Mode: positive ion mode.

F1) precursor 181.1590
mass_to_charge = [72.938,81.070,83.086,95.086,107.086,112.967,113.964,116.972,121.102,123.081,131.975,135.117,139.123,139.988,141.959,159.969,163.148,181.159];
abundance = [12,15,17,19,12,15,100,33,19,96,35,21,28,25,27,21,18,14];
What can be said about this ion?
Ion formula probably C12H21O+. Much of the strong signal is not assigned to this ion. Retention time: 419 s.

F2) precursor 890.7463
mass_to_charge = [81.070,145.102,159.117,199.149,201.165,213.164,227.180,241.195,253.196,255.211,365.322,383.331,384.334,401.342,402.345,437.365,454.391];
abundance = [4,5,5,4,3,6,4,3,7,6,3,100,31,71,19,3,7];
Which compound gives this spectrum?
[2M+NH4]+ of C27H48O4; a weak lead is 5beta-cholestane-3alpha,7alpha,12alpha,26-tetrol, CC(CO)CCCC(C)C1CCC2C3C(O)CC4CC(O)CCC4(C)C3CC(O)C12C or something close to it. Another ion of the same compound would help confirm this. Retention time: 309 s.
Assigned peaks: m/z 454.391 C27H52NO4+; m/z 401.342 C27H45O2+; m/z 383.331 C27H43O+; m/z 255.211 C19H27+; m/z 253.196 C19H25+; m/z 213.164 C16H21+; m/z 199.149 C15H19+; m/z 159.117 C12H15+; m/z 145.102 C11H13+

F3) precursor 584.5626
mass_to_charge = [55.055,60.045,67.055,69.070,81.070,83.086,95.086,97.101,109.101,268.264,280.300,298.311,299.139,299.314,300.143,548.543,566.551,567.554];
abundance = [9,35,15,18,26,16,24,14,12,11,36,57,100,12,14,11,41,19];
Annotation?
Composition C36H74NO4+; not identified further. Retention time: 442 s.
Assigned peaks: m/z 566.551 C36H72NO3+ loss of H2O; m/z 548.543 C36H70NO2+ loss of 2 H2O; m/z 298.311 C19H40NO+; m/z 280.300 C19H38N+; m/z 268.264 C17H34NO+; m/z 109.101 C8H13+; m/z 97.101 C7H13+; m/z 95.086 C7H11+; m/z 83.086 C6H11+; m/z 81.070 C6H9+; m/z 69.070 C5H9+; m/z 67.055 C5H7+; m/z 60.045 C2H6NO+; m/z 55.055 C4H7+

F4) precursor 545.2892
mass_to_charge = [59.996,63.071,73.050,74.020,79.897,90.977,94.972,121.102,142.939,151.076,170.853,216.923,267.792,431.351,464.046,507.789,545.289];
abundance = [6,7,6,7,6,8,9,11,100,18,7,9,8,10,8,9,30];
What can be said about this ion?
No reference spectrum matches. Formula: undetermined. Low-mass fragments fit 151.076 C9H11O2+, 121.102 C9H13+. Retention time: 313 s.

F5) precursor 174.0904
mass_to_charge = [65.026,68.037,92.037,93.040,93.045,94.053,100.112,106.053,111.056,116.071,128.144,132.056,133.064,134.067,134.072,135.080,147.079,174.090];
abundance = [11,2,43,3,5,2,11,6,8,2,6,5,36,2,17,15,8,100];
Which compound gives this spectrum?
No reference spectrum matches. Formula: undetermined. Losses from the precursor: HCN to 147.079. Low-mass fragments fit 134.072 C7H8N3+, 132.056 C7H6N3+, 100.112 C6H14N+. Retention time: 496 s.

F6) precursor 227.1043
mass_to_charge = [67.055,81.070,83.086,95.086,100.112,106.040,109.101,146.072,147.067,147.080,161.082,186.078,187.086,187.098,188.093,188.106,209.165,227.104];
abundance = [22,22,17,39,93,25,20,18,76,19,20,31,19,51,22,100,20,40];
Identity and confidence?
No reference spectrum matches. Formula: undetermined. Low-mass fragments fit 147.067 C7H7N4+, 146.072 C8H8N3+, 109.101 C8H13+, 106.040 C5H4N3+, 100.112 C6H14N+, 95.086 C7H11+, 83.086 C6H11+, 81.070 C6H9+, 67.055 C5H7+. Retention time: 485 s.

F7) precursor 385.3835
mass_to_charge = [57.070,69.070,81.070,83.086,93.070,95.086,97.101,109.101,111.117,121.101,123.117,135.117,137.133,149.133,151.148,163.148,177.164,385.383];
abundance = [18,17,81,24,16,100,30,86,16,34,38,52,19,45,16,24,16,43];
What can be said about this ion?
Ion formula probably C28H49+. Retention time: 412 s.
Ranked candidates: Campestanol, CC(C)C(C)CCC(C)C1CCC2C3CCC4CC(O)CCC4(C)C3CCC12C as [M+H-H2O]+: 0.27; CC(CCCC(C)(C)C)C1CCC2C3CCC4CC(O)CCC4(C)C3CCC12C as [M+H-H2O]+: 0.07; CC(C)CCCC(C)C1CCC2C3CCC4(C)C=CCCC4(C)C3CCC12C as [M+H]+: 0.03; something else: 0.63
Assigned peaks: m/z 385.383 precursor; m/z 177.164 C13H21+; m/z 163.148 C12H19+; m/z 151.148 C11H19+; m/z 149.133 C11H17+; m/z 137.133 C10H17+; m/z 135.117 C10H15+; m/z 123.117 C9H15+; m/z 121.101 C9H13+; m/z 111.117 C8H15+; m/z 109.101 C8H13+; m/z 97.101 C7H13+; m/z 95.086 C7H11+; m/z 93.070 C7H9+; m/z 83.086 C6H11+; m/z 81.070 C6H9+; m/z 69.070 C5H9+; m/z 57.070 C4H9+

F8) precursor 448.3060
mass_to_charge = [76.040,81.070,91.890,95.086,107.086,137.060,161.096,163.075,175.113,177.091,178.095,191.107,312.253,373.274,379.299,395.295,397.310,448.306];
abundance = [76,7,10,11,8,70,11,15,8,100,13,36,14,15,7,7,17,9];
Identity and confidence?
Likely formula C26H41NO5 ([M+H]+, ion C26H42NO5+). Retention time: 325 s.
Ranked candidates for C26H41NO5 [M+H]+: Cc1cc(O)cc2c1OC(C)(CCCC(C)CCCC(C)CCC(=O)NCC(=O)O)CC2 (in silico): 0.12; something else: 0.88
Assigned peaks: m/z 448.306 precursor; m/z 373.274 C24H37O3+ loss of C2H5NO2; m/z 191.107 C12H15O2+; m/z 177.091 C11H13O2+; m/z 175.113 C12H15O+; m/z 163.075 C10H11O2+; m/z 161.096 C11H13O+; m/z 137.060 C8H9O2+; m/z 107.086 C8H11+; m/z 95.086 C7H11+; m/z 81.070 C6H9+; m/z 76.040 C2H6NO2+

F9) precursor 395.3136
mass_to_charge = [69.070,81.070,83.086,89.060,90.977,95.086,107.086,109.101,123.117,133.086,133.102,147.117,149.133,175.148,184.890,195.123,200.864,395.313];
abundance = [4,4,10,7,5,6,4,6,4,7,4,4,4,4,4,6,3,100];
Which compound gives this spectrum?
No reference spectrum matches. Formula: undetermined. Low-mass fragments fit 147.117 C11H15+, 133.102 C10H13+, 133.086 C6H13O3+, 123.117 C9H15+, 109.101 C8H13+, 107.086 C8H11+, 95.086 C7H11+, 89.060 C4H9O2+, 83.086 C6H11+, 81.070 C6H9+, 69.070 C5H9+. Commonly read as 133.086 (polyethylene glycol unit), 89.060 (polyethylene glycol unit), though other structures fit. Retention time: 412 s.

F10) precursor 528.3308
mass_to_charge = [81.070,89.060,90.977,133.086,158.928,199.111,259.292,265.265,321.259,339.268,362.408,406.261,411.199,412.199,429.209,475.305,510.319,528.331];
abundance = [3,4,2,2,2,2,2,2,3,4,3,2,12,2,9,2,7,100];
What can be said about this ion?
Ion formula probably C31H46NO6+. A better scan would help confirm this. Retention time: 265 s.

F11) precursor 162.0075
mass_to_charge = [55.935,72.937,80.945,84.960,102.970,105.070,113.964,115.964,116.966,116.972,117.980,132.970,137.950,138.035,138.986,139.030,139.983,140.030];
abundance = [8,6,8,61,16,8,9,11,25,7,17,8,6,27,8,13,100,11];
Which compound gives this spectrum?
Likely inorganic or metal-containing ion. Retention time: 596 s.

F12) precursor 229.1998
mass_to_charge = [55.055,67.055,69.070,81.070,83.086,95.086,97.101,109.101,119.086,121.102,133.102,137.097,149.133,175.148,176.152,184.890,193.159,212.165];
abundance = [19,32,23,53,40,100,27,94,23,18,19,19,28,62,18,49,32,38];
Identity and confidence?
Ion formula probably C13H26NO2+. What was isolated is the M+1 isotope of that ion. Retention time: 388 s.

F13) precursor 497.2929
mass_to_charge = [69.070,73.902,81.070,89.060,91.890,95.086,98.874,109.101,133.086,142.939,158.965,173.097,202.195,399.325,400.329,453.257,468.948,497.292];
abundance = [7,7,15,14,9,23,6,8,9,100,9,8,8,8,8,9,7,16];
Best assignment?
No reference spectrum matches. Formula: undetermined. Low-mass fragments fit 133.086 C6H13O3+, 109.101 C8H13+, 95.086 C7H11+, 89.060 C4H9O2+, 81.070 C6H9+, 69.070 C5H9+. Retention time: 281 s.

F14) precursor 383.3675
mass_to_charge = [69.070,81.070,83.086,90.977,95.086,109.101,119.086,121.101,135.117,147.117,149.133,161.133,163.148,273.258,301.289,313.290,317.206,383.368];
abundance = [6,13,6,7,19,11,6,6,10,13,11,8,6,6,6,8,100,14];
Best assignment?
Ion formula probably C28H47+. The call may need more than this one scan. Much of the strong signal is not assigned to this ion. Retention time: 321 s.

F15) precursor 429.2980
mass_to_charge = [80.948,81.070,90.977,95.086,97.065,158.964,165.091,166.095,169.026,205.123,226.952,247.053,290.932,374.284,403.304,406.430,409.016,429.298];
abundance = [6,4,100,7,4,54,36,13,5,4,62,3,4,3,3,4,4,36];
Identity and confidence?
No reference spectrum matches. Formula: undetermined. Low-mass fragments fit 165.091 C10H13O2+, 95.086 C7H11+. Retention time: 364 s.

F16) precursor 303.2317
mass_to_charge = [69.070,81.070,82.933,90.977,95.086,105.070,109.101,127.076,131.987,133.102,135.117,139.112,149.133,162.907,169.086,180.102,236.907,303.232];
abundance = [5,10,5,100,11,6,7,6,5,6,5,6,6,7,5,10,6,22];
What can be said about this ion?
Composition C20H31O2+; not identified further. Much of the strong signal is not assigned to this ion. Retention time: 380 s.

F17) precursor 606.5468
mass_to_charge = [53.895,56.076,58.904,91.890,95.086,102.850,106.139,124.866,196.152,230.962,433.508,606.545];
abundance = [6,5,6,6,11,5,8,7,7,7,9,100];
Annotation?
Ion formula probably C38H72NO4+. Retention time: 432 s.

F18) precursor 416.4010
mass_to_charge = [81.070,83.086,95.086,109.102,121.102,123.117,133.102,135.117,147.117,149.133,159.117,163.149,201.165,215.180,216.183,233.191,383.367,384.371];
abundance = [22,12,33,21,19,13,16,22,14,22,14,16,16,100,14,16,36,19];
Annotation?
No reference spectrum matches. Formula: undetermined. Low-mass fragments fit 163.149 C12H19+, 159.117 C12H15+, 149.133 C11H17+, 147.117 C11H15+, 135.117 C10H15+, 133.102 C10H13+, 123.117 C9H15+, 121.102 C9H13+, 109.102 C8H13+, 95.086 C7H11+, 83.086 C6H11+, 81.070 C6H9+. Retention time: 485 s.

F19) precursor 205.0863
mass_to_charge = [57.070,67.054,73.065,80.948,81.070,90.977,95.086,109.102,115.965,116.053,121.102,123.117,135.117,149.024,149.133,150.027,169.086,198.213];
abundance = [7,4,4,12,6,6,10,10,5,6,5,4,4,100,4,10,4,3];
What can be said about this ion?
Ion formula probably C12H13O3+. Retention time: 349 s.
Ranked candidates for C12H14O4 [M+H-H2O]+: Monobutyl phthalate, CCCCOC(=O)c1ccccc1C(=O)O: 0.10; something else: 0.90
Assigned peaks: m/z 149.024 C8H5O3+ loss of C4H8; m/z 121.102 C9H13+ loss of C3O3; m/z 81.070 C6H9+ loss of C6H4O3; m/z 67.054 C5H7+ loss of C7H6O3; m/z 57.070 C4H9+ loss of C8H4O3

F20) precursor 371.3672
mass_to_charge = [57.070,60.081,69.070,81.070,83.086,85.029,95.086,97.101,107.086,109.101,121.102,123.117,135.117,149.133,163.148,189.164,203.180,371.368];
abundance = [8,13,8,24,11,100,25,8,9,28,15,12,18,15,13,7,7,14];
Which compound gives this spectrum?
Composition C27H47+; not identified further. Retention time: 292 s.
Assigned peaks: m/z 371.368 precursor; m/z 203.180 C15H23+ loss of C12H24; m/z 189.164 C14H21+ loss of C13H26; m/z 163.148 C12H19+; m/z 149.133 C11H17+; m/z 135.117 C10H15+; m/z 123.117 C9H15+; m/z 121.102 C9H13+; m/z 109.101 C8H13+; m/z 107.086 C8H11+; m/z 97.101 C7H13+; m/z 95.086 C7H11+; m/z 83.086 C6H11+; m/z 81.070 C6H9+; m/z 69.070 C5H9+; m/z 57.070 C4H9+

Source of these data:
Sample origin: Homo sapiens
Instrument: Q Exactive
Preparation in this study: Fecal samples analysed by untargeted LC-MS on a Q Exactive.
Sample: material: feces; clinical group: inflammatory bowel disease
Study: IBD Stool Samples Metabolomics
Repository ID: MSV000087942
